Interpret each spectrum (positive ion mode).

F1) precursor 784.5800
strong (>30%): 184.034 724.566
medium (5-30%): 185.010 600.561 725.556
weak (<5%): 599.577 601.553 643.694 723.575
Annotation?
Best ion formula, uncertain: C44H83NO8P+. It comes off at 2759 s.

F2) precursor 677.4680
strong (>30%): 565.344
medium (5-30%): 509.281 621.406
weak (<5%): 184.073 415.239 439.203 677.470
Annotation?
Best ion formula, uncertain: C43H66O4P+. Estimated probability 0.52. It comes off at 2761 s.
Fragment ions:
- 677.470: precursor
- 621.406: C39H58O4P+ (loss of C4H8)
- 565.344: C35H50O4P+ (loss of C8H16)
- 509.281: C31H42O4P+ (loss of C12H24)

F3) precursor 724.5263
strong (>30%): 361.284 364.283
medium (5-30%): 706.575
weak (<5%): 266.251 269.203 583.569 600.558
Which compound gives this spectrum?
Ion formula C41H75NO7P+; adduct and structure open. Class: Glycerophospholipids. This scan alone may not settle the call. Estimated probability 0.98. It comes off at 2787 s.
Fragment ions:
- 364.283: C22H38NO3+

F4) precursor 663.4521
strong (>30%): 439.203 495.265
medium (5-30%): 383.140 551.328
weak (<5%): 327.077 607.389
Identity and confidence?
[M+H]+ of C42H63O4P; probably Tris(2,4-di-tert-butylphenyl)phosphate, CC(C)(C)c1ccc(OP(=O)(Oc2ccc(C(C)(C)C)cc2C(C)(C)C)Oc2ccc(C(C)(C)C)cc2C(C)(C)C)c(C(C)(C)C)c1 or a near isomer. Class: Organic phosphoric acids and derivatives. Estimated probability 0.83. It comes off at 2806 s.
Fragment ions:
- 551.328: C34H48O4P+ (loss of C8H16)
- 495.265: C30H40O4P+ (loss of C12H24)
- 439.203: C26H32O4P+
- 383.140: C22H24O4P+
Chance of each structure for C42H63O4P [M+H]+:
- Tris(2,4-di-tert-butylphenyl)phosphate, CC(C)(C)c1ccc(OP(=O)(Oc2ccc(C(C)(C)C)cc2C(C)(C)C)Oc2ccc(C(C)(C)C)cc2C(C)(C)C)c(C(C)(C)C)c1: 43%
- tris(3,5-ditert-butylphenyl) phosphate, CC(C)(C)c1cc(OP(=O)(Oc2cc(C(C)(C)C)cc(C(C)(C)C)c2)Oc2cc(C(C)(C)C)cc(C(C)(C)C)c2)cc(C(C)(C)C)c1: 3%
- not listed: 54%

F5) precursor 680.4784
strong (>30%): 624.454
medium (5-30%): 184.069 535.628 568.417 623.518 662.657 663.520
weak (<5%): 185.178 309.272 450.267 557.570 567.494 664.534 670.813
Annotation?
Best ion formula, uncertain: C42H67NO4P+. Another ion of the same compound would help confirm this. Estimated probability 0.80. It comes off at 2817 s.
Fragment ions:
- 624.454: C39H63NO3P+ (loss of C3H4O)

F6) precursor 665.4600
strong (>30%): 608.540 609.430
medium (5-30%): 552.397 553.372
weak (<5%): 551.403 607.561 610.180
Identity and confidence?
Best ion formula, uncertain: C42H64O4P+. The selected precursor is its M+2 isotope peak. It comes off at 2818 s.

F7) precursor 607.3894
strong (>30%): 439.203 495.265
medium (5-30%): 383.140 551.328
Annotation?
Ion C38H56O4P+, likely [M+H]+ of C38H55O4P; structure open. Class: Organic phosphoric acids and derivatives. Estimated probability 0.88. It comes off at 2820 s.
Fragment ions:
- 551.328: C34H48O4P+ (loss of C4H8)
- 495.265: C30H40O4P+ (loss of C8H16)
- 439.203: C26H32O4P+ (loss of C12H24)
- 383.140: C22H24O4P+
Chance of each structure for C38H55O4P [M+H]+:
- CC(C)(C)c1ccc(OP(=O)(Oc2ccc(C(C)(C)C)cc2C(C)(C)C)Oc2ccc(C(C)(C)C)cc2C(C)(C)C)cc1 (in silico): 16%
- (2-tert-butylphenyl) bis(2,4-ditert-butylphenyl) phosphate, CC(C)(C)c1ccc(OP(=O)(Oc2ccccc2C(C)(C)C)Oc2ccc(C(C)(C)C)cc2C(C)(C)C)c(C(C)(C)C)c1: 4%
- not listed: 80%

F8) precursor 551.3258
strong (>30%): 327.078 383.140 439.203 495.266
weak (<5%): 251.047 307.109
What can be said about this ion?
Tentatively bis(2,4-ditert-butylphenyl) phenyl phosphate, CC(C)(C)c1ccc(OP(=O)(Oc2ccccc2)Oc2ccc(C(C)(C)C)cc2C(C)(C)C)c(C(C)(C)C)c1 or a related isomer (C34H47O4P, [M+H]+). Class: Organic phosphoric acids and derivatives. Estimated probability 0.52. It comes off at 2825 s.
Fragment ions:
- 495.266: C30H40O4P+ (loss of C4H8)
- 439.203: C26H32O4P+ (loss of C8H16)
- 383.140: C22H24O4P+ (loss of C12H24)
- 327.078: C18H16O4P+
Chance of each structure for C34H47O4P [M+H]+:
- bis(2,4-ditert-butylphenyl) phenyl phosphate, CC(C)(C)c1ccc(OP(=O)(Oc2ccccc2)Oc2ccc(C(C)(C)C)cc2C(C)(C)C)c(C(C)(C)C)c1: 34%
- not listed: 66%

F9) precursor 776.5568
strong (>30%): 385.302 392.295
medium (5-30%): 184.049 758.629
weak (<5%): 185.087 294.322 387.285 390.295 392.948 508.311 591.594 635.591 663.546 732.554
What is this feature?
Best ion formula, uncertain: C45H79NO7P+. Class: Glycerophospholipids. Estimated probability 0.81. It comes off at 2839 s.
Fragment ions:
- 392.295: C27H38NO+

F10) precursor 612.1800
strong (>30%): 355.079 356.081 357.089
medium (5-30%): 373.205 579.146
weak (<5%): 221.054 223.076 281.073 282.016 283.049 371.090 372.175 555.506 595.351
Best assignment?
Likely siloxane background ion. This scan alone may not settle the call. Estimated probability 0.92. It comes off at 2844 s.

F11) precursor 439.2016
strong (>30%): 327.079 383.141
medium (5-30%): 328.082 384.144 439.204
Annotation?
Ion C26H32O4P+, likely [M+H]+ of C26H31O4P; structure open. Estimated probability 0.78. It comes off at 2848 s.
Fragment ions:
- 439.204: precursor
- 383.141: C22H24O4P+ (loss of C4H8)
- 327.079: C18H16O4P+ (loss of C8H16)
Chance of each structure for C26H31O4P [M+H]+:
- bis(4-tert-butylphenyl) phenyl phosphate, CC(C)(C)c1ccc(OP(=O)(Oc2ccccc2)Oc2ccc(C(C)(C)C)cc2)cc1: 30%
- bis(2-tert-butylphenyl) phenyl phosphate, CC(C)(C)c1ccccc1OP(=O)(Oc1ccccc1)Oc1ccccc1C(C)(C)C: 12%
- (2,4-ditert-butylphenyl) diphenyl phosphate, CC(C)(C)c1ccc(OP(=O)(Oc2ccccc2)Oc2ccccc2)c(C(C)(C)C)c1: 3%
- not listed: 55%

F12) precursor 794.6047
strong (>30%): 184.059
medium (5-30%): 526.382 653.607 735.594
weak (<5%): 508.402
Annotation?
Best ion formula, uncertain: C46H85NO7P+. It comes off at 2859 s.

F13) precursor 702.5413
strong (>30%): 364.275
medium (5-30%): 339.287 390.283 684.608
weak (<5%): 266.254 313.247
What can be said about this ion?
Best ion formula, uncertain: C39H77NO7P+. Class: Glycerophospholipids. This scan alone may not settle the call. Estimated probability 0.72. It comes off at 2864 s.

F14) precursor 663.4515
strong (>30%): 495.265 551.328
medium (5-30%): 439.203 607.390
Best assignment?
[M+H]+ of C42H63O4P; probably Tris(2,4-di-tert-butylphenyl)phosphate, CC(C)(C)c1ccc(OP(=O)(Oc2ccc(C(C)(C)C)cc2C(C)(C)C)Oc2ccc(C(C)(C)C)cc2C(C)(C)C)c(C(C)(C)C)c1 or a near isomer. Class: Organic phosphoric acids and derivatives. Estimated probability 0.75. It comes off at 2868 s.
Fragment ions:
- 607.390: C38H56O4P+ (loss of C4H8)
- 551.328: C34H48O4P+ (loss of C8H16)
- 495.265: C30H40O4P+ (loss of C12H24)
- 439.203: C26H32O4P+
Chance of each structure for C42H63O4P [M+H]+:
- Tris(2,4-di-tert-butylphenyl)phosphate, CC(C)(C)c1ccc(OP(=O)(Oc2ccc(C(C)(C)C)cc2C(C)(C)C)Oc2ccc(C(C)(C)C)cc2C(C)(C)C)c(C(C)(C)C)c1: 40%
- tris(3,5-ditert-butylphenyl) phosphate, CC(C)(C)c1cc(OP(=O)(Oc2cc(C(C)(C)C)cc(C(C)(C)C)c2)Oc2cc(C(C)(C)C)cc(C(C)(C)C)c2)cc(C(C)(C)C)c1: 4%
- not listed: 56%

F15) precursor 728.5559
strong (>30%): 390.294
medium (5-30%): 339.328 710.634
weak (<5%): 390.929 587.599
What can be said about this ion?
Best ion formula, uncertain: C41H79NO7P+. This scan alone may not settle the call. It comes off at 2876 s.

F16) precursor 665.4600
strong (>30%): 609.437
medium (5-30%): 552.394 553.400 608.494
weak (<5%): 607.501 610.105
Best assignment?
Best ion formula, uncertain: C42H64O4P+. The selected precursor is its M+2 isotope peak. It comes off at 2880 s.

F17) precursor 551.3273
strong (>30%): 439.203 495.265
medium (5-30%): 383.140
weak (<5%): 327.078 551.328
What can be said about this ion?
Ion C34H48O4P+, likely [M+H]+ of C34H47O4P; structure open. Estimated probability 0.75. It comes off at 2889 s.
Fragment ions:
- 551.328: precursor
- 495.265: C30H40O4P+ (loss of C4H8)
- 439.203: C26H32O4P+ (loss of C8H16)
- 383.140: C22H24O4P+ (loss of C12H24)
Chance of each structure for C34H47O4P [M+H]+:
- bis(2,4-ditert-butylphenyl) phenyl phosphate, CC(C)(C)c1ccc(OP(=O)(Oc2ccccc2)Oc2ccc(C(C)(C)C)cc2C(C)(C)C)c(C(C)(C)C)c1: 14%
- CC(C)(C)c1ccc(OP(=O)(Oc2ccc(C(C)(C)C)cc2)Oc2ccc(C(C)(C)C)cc2C(C)(C)C)cc1 (in silico): 3%
- not listed: 83%

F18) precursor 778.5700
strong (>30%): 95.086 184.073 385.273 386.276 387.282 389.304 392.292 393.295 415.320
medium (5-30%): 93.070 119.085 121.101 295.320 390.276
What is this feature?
Best ion formula, uncertain: C45H81NO7P+. Estimated probability 0.59. It comes off at 2896 s.
Fragment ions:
- 415.320: C27H43O3+
- 392.292: C20H43NO4P+
- 390.276: C20H41NO4P+
- 389.304: C25H41O3+
- 385.273: C25H37O3+
- 184.073: C5H15NO4P+
- 121.101: C9H13+
- 119.085: C9H11+
- 95.086: C7H11+
- 93.070: C7H9+

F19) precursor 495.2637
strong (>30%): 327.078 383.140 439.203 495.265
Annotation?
Tentatively tris(4-tert-butylphenyl) phosphate, CC(C)(C)c1ccc(OP(=O)(Oc2ccc(C(C)(C)C)cc2)Oc2ccc(C(C)(C)C)cc2)cc1 or a related isomer (C30H39O4P, [M+H]+). Class: Organic phosphoric acids and derivatives. Estimated probability 0.51. It comes off at 2908 s.
Fragment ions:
- 495.265: precursor
- 439.203: C26H32O4P+ (loss of C4H8)
- 383.140: C22H24O4P+ (loss of C8H16)
- 327.078: C18H16O4P+ (loss of C12H24)
Chance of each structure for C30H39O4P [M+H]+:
- tris(4-tert-butylphenyl) phosphate, CC(C)(C)c1ccc(OP(=O)(Oc2ccc(C(C)(C)C)cc2)Oc2ccc(C(C)(C)C)cc2)cc1: 33%
- Tris(tert-butylphenyl) phosphate, CC(C)(C)c1ccccc1OP(=O)(Oc1ccccc1C(C)(C)C)Oc1ccccc1C(C)(C)C: 9%
- tris[4-(2-methylpropyl)phenyl] phosphate, CC(C)Cc1ccc(OP(=O)(Oc2ccc(CC(C)C)cc2)Oc2ccc(CC(C)C)cc2)cc1: 6%
- not listed: 52%

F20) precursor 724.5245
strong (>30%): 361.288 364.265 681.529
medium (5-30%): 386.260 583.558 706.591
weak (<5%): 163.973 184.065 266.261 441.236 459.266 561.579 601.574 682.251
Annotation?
Best ion formula, uncertain: C41H75NO7P+. This scan alone may not settle the call. It comes off at 2913 s.

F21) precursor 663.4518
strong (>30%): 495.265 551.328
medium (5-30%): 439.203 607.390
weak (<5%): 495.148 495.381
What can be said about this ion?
[M+H]+ of C42H63O4P; probably Tris(2,4-di-tert-butylphenyl)phosphate, CC(C)(C)c1ccc(OP(=O)(Oc2ccc(C(C)(C)C)cc2C(C)(C)C)Oc2ccc(C(C)(C)C)cc2C(C)(C)C)c(C(C)(C)C)c1 or a near isomer. Class: Organic phosphoric acids and derivatives. Estimated probability 0.75. It comes off at 2928 s.
Fragment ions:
- 607.390: C38H56O4P+ (loss of C4H8)
- 551.328: C34H48O4P+ (loss of C8H16)
- 495.265: C30H40O4P+ (loss of C12H24)
- 439.203: C26H32O4P+
Chance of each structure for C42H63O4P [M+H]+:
- Tris(2,4-di-tert-butylphenyl)phosphate, CC(C)(C)c1ccc(OP(=O)(Oc2ccc(C(C)(C)C)cc2C(C)(C)C)Oc2ccc(C(C)(C)C)cc2C(C)(C)C)c(C(C)(C)C)c1: 40%
- tris(3,5-ditert-butylphenyl) phosphate, CC(C)(C)c1cc(OP(=O)(Oc2cc(C(C)(C)C)cc(C(C)(C)C)c2)Oc2cc(C(C)(C)C)cc(C(C)(C)C)c2)cc(C(C)(C)C)c1: 4%
- not listed: 56%

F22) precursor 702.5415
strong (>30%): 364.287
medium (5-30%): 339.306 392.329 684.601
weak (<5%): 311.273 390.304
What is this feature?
Best ion formula, uncertain: C39H77NO7P+. This scan alone may not settle the call. It comes off at 2929 s.

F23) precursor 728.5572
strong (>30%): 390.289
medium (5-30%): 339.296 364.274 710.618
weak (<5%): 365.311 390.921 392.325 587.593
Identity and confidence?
Best ion formula, uncertain: C41H79NO7P+. Class: Glycerophospholipids. This scan alone may not settle the call. Estimated probability 0.79. It comes off at 2940 s.

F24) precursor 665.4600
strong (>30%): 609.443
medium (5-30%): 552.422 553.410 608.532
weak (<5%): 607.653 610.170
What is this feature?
[M+H]+ of C42H63O4P; best candidate, uncertain: Tris(2,4-di-tert-butylphenyl)phosphate, CC(C)(C)c1ccc(OP(=O)(Oc2ccc(C(C)(C)C)cc2C(C)(C)C)Oc2ccc(C(C)(C)C)cc2C(C)(C)C)c(C(C)(C)C)c1. The selected precursor is its M+2 isotope peak. Estimated probability 0.54. It comes off at 2947 s.

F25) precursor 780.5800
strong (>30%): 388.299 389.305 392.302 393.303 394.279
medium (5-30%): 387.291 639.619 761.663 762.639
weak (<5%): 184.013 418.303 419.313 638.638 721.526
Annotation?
Best ion formula, uncertain: C45H81NO7P+. The selected precursor is its M+2 isotope peak. Estimated probability 0.80. It comes off at 2950 s.

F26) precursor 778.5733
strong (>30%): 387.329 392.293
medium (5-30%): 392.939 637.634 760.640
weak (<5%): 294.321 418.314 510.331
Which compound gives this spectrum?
Best ion formula, uncertain: C45H81NO7P+. This scan alone may not settle the call. Estimated probability 0.78. It comes off at 2960 s.

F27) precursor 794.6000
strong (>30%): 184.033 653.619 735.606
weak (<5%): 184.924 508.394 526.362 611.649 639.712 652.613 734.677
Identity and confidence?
Best ion formula, uncertain: C46H85NO7P+. This scan alone may not settle the call. It comes off at 2972 s.

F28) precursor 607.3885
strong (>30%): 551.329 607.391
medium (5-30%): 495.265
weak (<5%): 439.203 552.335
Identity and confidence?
Best ion formula, uncertain: C38H56O4P+. This scan alone may not settle the call. Estimated probability 0.76. It comes off at 2991 s.
Fragment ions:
- 607.391: precursor
- 551.329: C34H48O4P+ (loss of C4H8)
- 495.265: C30H40O4P+ (loss of C8H16)
- 439.203: C26H32O4P+ (loss of C12H24)

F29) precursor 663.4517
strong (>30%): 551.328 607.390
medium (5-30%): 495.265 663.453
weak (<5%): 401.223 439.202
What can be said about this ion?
[M+H]+ of C42H63O4P; best candidate, uncertain: Tris(2,4-di-tert-butylphenyl)phosphate, CC(C)(C)c1ccc(OP(=O)(Oc2ccc(C(C)(C)C)cc2C(C)(C)C)Oc2ccc(C(C)(C)C)cc2C(C)(C)C)c(C(C)(C)C)c1. Class: Organic phosphoric acids and derivatives. Estimated probability 0.50. It comes off at 2992 s.
Fragment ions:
- 663.453: precursor
- 607.390: C38H56O4P+ (loss of C4H8)
- 551.328: C34H48O4P+ (loss of C8H16)
- 495.265: C30H40O4P+ (loss of C12H24)
Chance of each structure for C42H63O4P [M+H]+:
- Tris(2,4-di-tert-butylphenyl)phosphate, CC(C)(C)c1ccc(OP(=O)(Oc2ccc(C(C)(C)C)cc2C(C)(C)C)Oc2ccc(C(C)(C)C)cc2C(C)(C)C)c(C(C)(C)C)c1: 50%
- not listed: 50%

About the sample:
Source: Homo sapiens
Mass spectrometer: LTQ Orbitrap Velos
Preparation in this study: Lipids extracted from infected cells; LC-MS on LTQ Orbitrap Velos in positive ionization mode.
Sample: method: lipidomics, positive ionization, LTQ Orbitrap Velos; dose: MOI 5; strain: 2B4; time: 72 h post-infection; material: cells; treatment: icSARS-CoV infection
Dataset: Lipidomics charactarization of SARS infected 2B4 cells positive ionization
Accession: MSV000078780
